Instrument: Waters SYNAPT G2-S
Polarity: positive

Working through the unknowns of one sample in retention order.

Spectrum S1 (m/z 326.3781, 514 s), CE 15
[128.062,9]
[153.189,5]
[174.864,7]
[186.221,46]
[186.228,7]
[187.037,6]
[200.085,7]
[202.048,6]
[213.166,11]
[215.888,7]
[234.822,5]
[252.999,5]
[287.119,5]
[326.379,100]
[M]+ of C22H48N; a weak lead is Didecyl-dimethylammonium, CCCCCCCCCC[N+](C)(C)CCCCCCCCCC or something close to it.

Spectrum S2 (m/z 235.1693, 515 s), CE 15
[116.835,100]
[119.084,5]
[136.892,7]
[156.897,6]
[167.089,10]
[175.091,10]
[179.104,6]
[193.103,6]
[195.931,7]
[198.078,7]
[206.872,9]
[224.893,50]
Ion formula probably C15H23O2+. This scan alone may not settle the call. Much of the strong signal is not assigned to this ion.

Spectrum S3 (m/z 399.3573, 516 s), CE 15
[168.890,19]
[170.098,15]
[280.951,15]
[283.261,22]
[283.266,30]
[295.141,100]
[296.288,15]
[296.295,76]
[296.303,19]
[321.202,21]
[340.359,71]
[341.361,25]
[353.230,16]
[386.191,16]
Ion formula probably C23H47N2O3+. This scan alone may not settle the call. Much of the strong signal is not assigned to this ion.

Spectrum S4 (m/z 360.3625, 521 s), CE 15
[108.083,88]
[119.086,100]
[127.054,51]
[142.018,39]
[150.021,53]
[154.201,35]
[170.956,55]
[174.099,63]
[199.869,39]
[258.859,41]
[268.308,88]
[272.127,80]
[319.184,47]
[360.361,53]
Ion formula probably C25H46N+. This scan alone may not settle the call. Much of the strong signal is not assigned to this ion.

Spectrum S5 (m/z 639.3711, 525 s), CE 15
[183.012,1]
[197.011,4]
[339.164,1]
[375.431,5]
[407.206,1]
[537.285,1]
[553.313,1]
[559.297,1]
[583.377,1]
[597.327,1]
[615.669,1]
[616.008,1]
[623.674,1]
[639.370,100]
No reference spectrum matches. No formula scored well. The spectrum may be mixed.

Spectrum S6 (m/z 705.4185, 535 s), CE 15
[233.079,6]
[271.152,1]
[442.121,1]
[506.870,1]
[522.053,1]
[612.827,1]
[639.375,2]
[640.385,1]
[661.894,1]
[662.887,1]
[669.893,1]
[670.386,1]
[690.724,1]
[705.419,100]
Ion formula probably C37H62NaO11+. This ion alone may not settle the call.

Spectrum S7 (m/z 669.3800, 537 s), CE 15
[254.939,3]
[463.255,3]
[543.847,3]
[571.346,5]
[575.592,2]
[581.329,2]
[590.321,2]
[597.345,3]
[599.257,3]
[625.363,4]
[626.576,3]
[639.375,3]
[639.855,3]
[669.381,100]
Reads as multiply charged ion. This ion alone may not settle the call. Confidence 0.90.

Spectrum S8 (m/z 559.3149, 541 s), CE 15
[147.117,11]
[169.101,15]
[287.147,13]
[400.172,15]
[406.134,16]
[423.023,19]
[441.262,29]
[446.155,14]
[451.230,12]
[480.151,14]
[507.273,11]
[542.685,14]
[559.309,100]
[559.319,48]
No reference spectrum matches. No formula scored well. Fragments with one fitting formula: 169.101 C13H13+, 147.117 C11H15+.

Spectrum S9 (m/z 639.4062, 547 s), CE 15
[287.148,1]
[364.856,1]
[375.196,1]
[553.297,3] [C27H46NaO10+ (loss of C6H14)]
[639.406,100] [precursor]
Ion formula probably C33H60NaO10+. Confidence 0.60.
Candidates for C33H60O10 [M+Na]+, with the chance of each: Nonoxynol-9, CCCCCCCCCc1ccc(OCCOCCOCCOCCOCCOCCOCCOCCOCCO)cc1: 0.48; none of these: 0.52

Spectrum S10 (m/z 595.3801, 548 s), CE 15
[243.120,1] [C10H20NaO5+]
[331.172,1] [C14H28NaO7+]
[509.271,3] [C25H42NaO9+ (loss of C6H14)]
[510.273,1]
[595.380,100] [precursor]
Ion formula probably C31H56NaO9+. Confidence 0.52.
Candidates for C31H56O9 [M+Na]+, with the chance of each: CCCCCCC(C)(C)c1ccc(OCCOCCOCCOCCOCCOCCOCCOCCO)cc1: 0.06; COCCOCCOCCOCCOCCOCCOCCOCCOc1ccc(C(C)(C)CC(C)(C)C)cc1 (in silico): 0.04; none of these: 0.90

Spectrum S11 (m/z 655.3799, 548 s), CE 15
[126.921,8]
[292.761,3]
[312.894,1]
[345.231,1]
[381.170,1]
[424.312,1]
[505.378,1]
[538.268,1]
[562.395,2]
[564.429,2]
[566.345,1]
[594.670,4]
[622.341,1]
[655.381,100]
Ion formula probably C33H60KO10+. This ion alone may not settle the call.

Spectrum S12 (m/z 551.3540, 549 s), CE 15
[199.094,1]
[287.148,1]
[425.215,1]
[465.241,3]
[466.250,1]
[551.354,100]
Likely formula C29H52O8 ([M+Na]+, ion C29H52NaO8+).

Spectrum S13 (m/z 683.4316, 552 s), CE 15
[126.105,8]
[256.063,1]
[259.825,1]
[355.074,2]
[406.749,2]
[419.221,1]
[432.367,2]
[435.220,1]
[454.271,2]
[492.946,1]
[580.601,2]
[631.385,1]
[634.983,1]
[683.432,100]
Ion formula probably C37H63O11+. This scan alone may not settle the call.

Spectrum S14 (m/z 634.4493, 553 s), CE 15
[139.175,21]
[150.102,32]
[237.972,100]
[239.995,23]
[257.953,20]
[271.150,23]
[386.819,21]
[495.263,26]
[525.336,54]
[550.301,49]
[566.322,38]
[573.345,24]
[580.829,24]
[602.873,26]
Ion formula probably C33H64NO10+. This scan alone may not settle the call. Much of the strong signal is not assigned to this ion.

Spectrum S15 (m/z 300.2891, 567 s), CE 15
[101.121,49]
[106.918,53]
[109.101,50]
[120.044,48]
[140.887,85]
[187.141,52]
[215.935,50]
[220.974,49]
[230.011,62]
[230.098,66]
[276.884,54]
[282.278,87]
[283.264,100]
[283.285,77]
The ion is C18H38NO2+. Much of the strong signal is not assigned to this ion.

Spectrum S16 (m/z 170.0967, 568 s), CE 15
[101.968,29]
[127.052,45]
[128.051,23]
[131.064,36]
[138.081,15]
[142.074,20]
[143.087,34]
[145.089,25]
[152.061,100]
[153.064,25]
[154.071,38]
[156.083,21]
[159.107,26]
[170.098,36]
The ion is C12H12N+.

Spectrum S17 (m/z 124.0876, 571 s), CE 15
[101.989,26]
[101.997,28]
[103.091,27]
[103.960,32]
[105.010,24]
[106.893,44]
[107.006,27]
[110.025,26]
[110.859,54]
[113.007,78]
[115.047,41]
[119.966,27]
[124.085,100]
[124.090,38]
Ion formula probably C6H10N3+. This scan alone may not settle the call. Much of the strong signal is not assigned to this ion.

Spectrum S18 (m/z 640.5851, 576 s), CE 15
[209.958,5]
[213.207,4]
[255.230,14] [C16H31O2+]
[283.058,4]
[283.263,100] [C18H35O2+]
[284.265,15]
[301.904,4]
[311.290,9]
[327.252,4]
[468.120,5]
[568.991,4]
[607.480,4]
[636.923,4]
[640.587,45] [precursor]
Ion formula probably C39H78NO5+. This scan alone may not settle the call. Confidence 0.85.

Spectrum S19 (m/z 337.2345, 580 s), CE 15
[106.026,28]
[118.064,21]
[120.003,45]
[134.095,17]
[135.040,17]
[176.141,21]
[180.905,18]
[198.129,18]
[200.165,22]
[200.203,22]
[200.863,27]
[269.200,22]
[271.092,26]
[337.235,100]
Ion formula probably C18H34NaO4+. This ion alone may not settle the call. Much of the strong signal is not assigned to this ion.

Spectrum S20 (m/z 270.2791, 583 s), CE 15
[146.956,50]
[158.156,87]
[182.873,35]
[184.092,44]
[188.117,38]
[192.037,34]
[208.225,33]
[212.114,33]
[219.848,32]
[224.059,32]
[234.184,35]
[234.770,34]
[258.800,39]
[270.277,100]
Ion formula probably C17H36NO+. Much of the strong signal is not assigned to this ion.

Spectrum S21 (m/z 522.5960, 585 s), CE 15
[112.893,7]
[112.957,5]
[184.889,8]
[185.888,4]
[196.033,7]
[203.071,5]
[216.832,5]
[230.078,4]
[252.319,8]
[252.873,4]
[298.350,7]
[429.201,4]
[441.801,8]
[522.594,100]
Ion formula probably C36H76N+. This scan alone may not settle the call.

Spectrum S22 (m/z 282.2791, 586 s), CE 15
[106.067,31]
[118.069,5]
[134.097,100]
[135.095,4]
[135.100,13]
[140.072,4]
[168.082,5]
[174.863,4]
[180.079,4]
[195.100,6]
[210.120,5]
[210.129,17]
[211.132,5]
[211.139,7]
Ion formula probably C18H36NO+. The spectrum may be mixed.

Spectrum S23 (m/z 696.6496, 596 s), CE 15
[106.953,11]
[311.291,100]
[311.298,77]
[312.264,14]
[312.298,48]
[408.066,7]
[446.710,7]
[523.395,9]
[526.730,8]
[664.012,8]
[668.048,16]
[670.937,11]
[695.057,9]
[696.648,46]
Ion formula probably C43H86NO5+. Much of the strong signal is not assigned to this ion.

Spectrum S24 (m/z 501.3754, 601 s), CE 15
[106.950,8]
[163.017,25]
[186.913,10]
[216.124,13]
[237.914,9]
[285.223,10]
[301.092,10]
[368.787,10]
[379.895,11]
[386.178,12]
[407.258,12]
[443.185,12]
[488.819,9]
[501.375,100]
Ion formula probably C26H54NaO7+. This ion alone may not settle the call.

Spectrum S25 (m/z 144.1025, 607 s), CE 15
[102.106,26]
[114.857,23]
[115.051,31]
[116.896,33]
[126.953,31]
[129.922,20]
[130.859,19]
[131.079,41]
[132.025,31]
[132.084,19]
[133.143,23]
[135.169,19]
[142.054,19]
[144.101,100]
The ion is C7H14NO2+. This scan alone may not settle the call. Much of the strong signal is not assigned to this ion.

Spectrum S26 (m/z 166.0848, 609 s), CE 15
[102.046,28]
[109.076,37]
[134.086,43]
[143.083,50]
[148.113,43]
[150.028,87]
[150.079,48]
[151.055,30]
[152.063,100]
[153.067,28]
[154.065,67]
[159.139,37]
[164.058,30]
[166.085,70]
Ion formula probably C7H13NNaO2+. This ion alone may not settle the call. Much of the strong signal is not assigned to this ion. The spectrum may be mixed.

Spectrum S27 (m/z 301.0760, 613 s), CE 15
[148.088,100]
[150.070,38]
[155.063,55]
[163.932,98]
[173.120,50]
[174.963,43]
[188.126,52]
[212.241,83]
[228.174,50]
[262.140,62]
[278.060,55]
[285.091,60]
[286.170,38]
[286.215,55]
Ion formula probably C18H15NaOP+. This ion alone may not settle the call. Much of the strong signal is not assigned to this ion. The spectrum may be mixed.

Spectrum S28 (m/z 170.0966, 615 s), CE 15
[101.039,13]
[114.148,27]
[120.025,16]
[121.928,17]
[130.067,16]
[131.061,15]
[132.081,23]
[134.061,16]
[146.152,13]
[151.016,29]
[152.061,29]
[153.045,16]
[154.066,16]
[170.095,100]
The ion is C12H12N+. This scan alone may not settle the call.

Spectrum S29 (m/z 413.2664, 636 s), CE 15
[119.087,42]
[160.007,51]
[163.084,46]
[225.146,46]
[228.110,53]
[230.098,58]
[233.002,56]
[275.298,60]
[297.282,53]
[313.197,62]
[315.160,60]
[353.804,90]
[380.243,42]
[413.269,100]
The ion is C24H38NaO4+. This scan alone may not settle the call. Much of the strong signal is not assigned to this ion.
